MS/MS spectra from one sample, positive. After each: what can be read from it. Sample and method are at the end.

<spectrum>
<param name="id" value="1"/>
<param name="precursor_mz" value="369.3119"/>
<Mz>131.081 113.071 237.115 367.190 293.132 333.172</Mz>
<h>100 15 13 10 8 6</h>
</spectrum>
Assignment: Best ion formula, uncertain: C21H41N2O3+. This scan alone may not settle the call. (p = 0.74). tR 440 s.

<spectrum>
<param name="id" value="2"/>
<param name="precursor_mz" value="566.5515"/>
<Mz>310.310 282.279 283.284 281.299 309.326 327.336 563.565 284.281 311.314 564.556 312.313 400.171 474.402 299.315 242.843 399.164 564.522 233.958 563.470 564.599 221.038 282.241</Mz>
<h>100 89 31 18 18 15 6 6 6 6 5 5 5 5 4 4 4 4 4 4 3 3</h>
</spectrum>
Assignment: Best ion formula, uncertain: C36H72NO3+. This spectrum alone may not be enough to confirm it. (p = 0.65). tR 535 s.

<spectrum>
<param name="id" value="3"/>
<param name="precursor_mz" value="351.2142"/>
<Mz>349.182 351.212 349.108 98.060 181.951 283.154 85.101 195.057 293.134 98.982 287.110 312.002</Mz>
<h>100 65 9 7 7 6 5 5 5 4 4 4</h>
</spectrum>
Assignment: Formula: undetermined. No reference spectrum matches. tR 574 s.

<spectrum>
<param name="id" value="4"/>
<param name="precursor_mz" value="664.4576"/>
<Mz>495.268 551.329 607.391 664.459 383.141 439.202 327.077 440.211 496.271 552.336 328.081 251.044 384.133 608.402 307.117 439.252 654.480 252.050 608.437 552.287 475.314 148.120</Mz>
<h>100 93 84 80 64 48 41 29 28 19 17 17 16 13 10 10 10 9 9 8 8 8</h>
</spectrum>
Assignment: Ion formula C42H64O4P+; adduct and structure open. The selected precursor is its M+1 isotope peak. (p = 0.96). tR 605 s.

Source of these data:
Run details: a blank or control run
